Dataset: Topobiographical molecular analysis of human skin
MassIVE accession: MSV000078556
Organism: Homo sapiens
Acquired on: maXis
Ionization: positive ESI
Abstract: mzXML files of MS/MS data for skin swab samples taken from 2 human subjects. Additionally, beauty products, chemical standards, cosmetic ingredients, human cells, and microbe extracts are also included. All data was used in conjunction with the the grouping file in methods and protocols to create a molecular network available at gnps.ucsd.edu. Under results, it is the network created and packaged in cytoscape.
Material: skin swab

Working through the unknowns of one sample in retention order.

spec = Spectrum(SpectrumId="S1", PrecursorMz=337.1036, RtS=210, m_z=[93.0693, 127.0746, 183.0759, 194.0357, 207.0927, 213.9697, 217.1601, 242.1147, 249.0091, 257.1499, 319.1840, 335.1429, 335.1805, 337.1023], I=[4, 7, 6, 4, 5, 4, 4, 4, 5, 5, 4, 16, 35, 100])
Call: Ion formula C18H18NaO5+; adduct and structure open. This ion alone may not settle the call.

spec = Spectrum(SpectrumId="S2", PrecursorMz=761.2676, RtS=213, m_z=[107.0507, 133.0656, 153.0566, 167.0712, 181.0482, 202.1245, 205.0777, 265.1107, 283.1657, 287.1418, 355.1201, 383.1461, 401.1594, 459.2697], I=[17, 14, 16, 17, 100, 14, 14, 18, 52, 15, 15, 31, 20, 13], annotation=["", "C9H9O+", "", "C9H11O3+", "C9H9O4+", "", "", "", "C19H23O2+", "C21H19O+", "C13H23O11+", "C22H23O6+", "", ""])
Call: Ion C37H45O17+, likely [M+H]+ of C37H44O17; structure open. A better scan would help confirm this.
Structure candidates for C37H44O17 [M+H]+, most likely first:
COc1cc(C(=O)OCC2OC(Oc3c(OC)cc(C4OCC5C(c6cc(OC)c(O)c(OC)c6)OCC45)cc3OC)C(O)C(O)C2O)cc(OC)c1O (in silico), p=0.17
other, p=0.83

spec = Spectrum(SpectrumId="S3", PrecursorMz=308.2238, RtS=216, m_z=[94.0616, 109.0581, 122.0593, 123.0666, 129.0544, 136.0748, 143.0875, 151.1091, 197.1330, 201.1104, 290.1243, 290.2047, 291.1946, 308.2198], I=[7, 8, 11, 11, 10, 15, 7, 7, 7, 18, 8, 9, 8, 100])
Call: Ion formula probably C18H30NO3+. A better scan would help confirm this.

spec = Spectrum(SpectrumId="S4", PrecursorMz=305.1967, RtS=216, m_z=[101.0575, 111.0431, 129.0534, 138.0668, 147.0631, 201.1101, 215.1261, 233.1383, 253.2306, 273.1600, 287.1873, 288.1872, 289.1769, 303.1156], I=[19, 29, 76, 7, 21, 10, 100, 13, 8, 8, 22, 14, 10, 11], annotation=["C5H9O2+", "C6H7O2+", "C6H9O3+", "", "C6H11O4+", "C10H17O4+", "C11H19O4+ (C4H10O2 lost)", "C11H21O5+ (C4H8O lost)", "", "", "", "", "", ""])
Call: Ion formula probably C15H29O6+.
Structure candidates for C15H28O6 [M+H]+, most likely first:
CCCC(C(=O)OC(C)C(C)O)C(=O)OC(C)C(C)(C)O, p=0.13
6-(dibutoxymethoxy)-6-oxohexanoic acid, CCCCOC(OCCCC)OC(=O)CCCCC(=O)O, p=0.04
other, p=0.83

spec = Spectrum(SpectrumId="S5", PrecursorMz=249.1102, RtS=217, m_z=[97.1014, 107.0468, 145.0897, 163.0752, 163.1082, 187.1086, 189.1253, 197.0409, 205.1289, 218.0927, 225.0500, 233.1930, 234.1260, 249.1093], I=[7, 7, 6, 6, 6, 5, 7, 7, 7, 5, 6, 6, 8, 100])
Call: Ion formula C12H18NaO4+; adduct and structure open. This ion alone may not settle the call.

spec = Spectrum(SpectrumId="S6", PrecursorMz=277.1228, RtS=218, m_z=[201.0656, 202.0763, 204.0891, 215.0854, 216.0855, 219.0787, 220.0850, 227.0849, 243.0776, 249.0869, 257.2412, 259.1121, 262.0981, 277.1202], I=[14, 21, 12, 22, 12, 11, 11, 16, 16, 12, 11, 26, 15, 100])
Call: Ion formula probably C19H17O2+.

spec = Spectrum(SpectrumId="S7", PrecursorMz=313.1436, RtS=218, m_z=[107.0490, 133.0624, 149.0586, 189.0689, 202.0781, 211.0737, 212.0778, 215.0839, 237.0906, 253.0841, 259.1114, 277.1216, 278.1225, 295.1320], I=[30, 14, 30, 15, 15, 72, 14, 14, 39, 48, 26, 100, 21, 46], annotation=["C7H7O+", "C9H9O+", "C9H9O2+", "", "", "C14H11O2+", "", "C17H11+ (C2H10O4 lost)", "C16H13O2+ (C3H8O2 lost)", "C16H13O3+ (C3H8O lost)", "C19H15O+ (3 H2O lost)", "C19H17O2+ (2 H2O lost)", "", "C19H19O3+ (H2O lost)"])
Call: Ion C19H21O4+, likely [M+H]+ of C19H20O4; structure open.
Structure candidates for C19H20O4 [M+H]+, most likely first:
O=C1CCc2ccc(O)c(c2)-c2cc(ccc2O)CCC(O)C1, p=0.26
other, p=0.74

spec = Spectrum(SpectrumId="S8", PrecursorMz=387.1445, RtS=218, m_z=[191.0716, 215.0704, 291.0988, 305.0797, 307.0983, 319.0957, 337.1053, 339.1200, 351.1214, 352.1297, 357.1318, 369.1313, 370.1335, 385.2076], I=[23, 20, 23, 28, 25, 50, 100, 31, 20, 21, 27, 83, 27, 23], annotation=["", "C13H11O3+", "C19H15O3+ (C2H8O4 lost)", "C19H13O4+ (C2H10O3 lost)", "C19H15O4+ (C2H8O3 lost)", "C20H15O4+ (CH8O3 lost)", "C20H17O5+ (CH6O2 lost)", "C20H19O5+ (CH4O2 lost)", "C21H19O5+ (2 H2O lost)", "", "C20H21O6+ (CH2O lost)", "C21H21O6+ (H2O lost)", "", ""])
Call: Ion C21H23O7+, likely [M+H]+ of C21H22O7; structure open.
Structure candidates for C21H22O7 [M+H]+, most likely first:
COc1cc(C2Oc3c(OC)cc(C=CC=O)cc3C2CO)cc(OC)c1O, p=0.34
other, p=0.66

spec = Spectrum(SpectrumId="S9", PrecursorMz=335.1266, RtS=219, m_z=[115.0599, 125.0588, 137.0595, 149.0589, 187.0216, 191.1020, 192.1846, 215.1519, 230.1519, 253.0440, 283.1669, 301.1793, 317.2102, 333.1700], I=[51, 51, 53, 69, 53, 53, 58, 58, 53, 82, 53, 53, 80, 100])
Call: Ion formula C19H20NaO4+; adduct and structure open. This ion alone may not settle the call. Some main peaks are unassigned, so the spectrum may be mixed.

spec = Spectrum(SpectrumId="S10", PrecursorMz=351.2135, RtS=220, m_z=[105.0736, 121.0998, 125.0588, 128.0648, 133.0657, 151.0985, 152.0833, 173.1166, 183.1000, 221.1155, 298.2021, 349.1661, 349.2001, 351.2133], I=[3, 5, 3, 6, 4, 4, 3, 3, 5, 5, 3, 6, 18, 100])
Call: Ion formula probably C18H32NaO5+. This ion alone may not settle the call.

spec = Spectrum(SpectrumId="S11", PrecursorMz=333.1316, RtS=221, m_z=[105.0320, 106.0362, 149.0581, 150.0630, 153.0680, 182.0335, 193.1531, 193.1863, 211.1637, 261.1889, 279.1949, 317.2207, 331.1656, 333.1270], I=[43, 10, 100, 26, 7, 8, 9, 7, 8, 11, 44, 7, 13, 22], annotation=["C7H5O+", "", "C9H9O2+", "", "C12H9+", "", "", "", "", "", "", "", "", ""])
Call: Ion formula probably C18H21O6+. This ion alone may not settle the call.

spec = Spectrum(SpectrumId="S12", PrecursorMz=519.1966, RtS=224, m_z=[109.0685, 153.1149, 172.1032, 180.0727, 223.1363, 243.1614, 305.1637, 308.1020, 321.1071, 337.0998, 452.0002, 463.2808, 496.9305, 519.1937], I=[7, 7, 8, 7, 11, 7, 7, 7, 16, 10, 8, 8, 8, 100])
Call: Ion formula probably C23H32N2NaO10+. This ion alone may not settle the call.

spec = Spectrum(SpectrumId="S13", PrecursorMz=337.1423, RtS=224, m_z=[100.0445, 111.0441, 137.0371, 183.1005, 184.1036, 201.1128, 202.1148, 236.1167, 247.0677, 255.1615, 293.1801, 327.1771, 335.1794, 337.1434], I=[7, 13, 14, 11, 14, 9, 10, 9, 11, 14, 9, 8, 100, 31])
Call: Ion formula probably C19H22NaO4+. This ion alone may not settle the call.

spec = Spectrum(SpectrumId="S14", PrecursorMz=346.2599, RtS=226, m_z=[105.0315, 125.0963, 155.1079, 163.0737, 193.1561, 211.1679, 212.1696, 275.1988, 276.2034, 293.2096, 294.2133, 309.1623, 311.2202, 312.2256], I=[20, 11, 12, 18, 30, 52, 11, 19, 13, 49, 13, 12, 100, 20], annotation=["C7H5O+", "C8H13O+", "", "C10H11O2+", "", "C13H23O2+", "", "C18H27O2+ (H9NO3 lost)", "", "C18H29O3+ (2 H2O + NH3 lost)", "", "", "C18H31O4+ (H2O + NH3 lost)", ""])
Call: Ion formula probably C18H36NO5+.

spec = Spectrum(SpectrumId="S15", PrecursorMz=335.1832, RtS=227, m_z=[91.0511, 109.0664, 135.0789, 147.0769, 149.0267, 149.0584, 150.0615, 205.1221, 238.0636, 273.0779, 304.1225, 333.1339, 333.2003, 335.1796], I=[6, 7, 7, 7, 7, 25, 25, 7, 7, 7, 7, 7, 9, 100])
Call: Ion formula probably C17H28NaO5+. This ion alone may not settle the call.
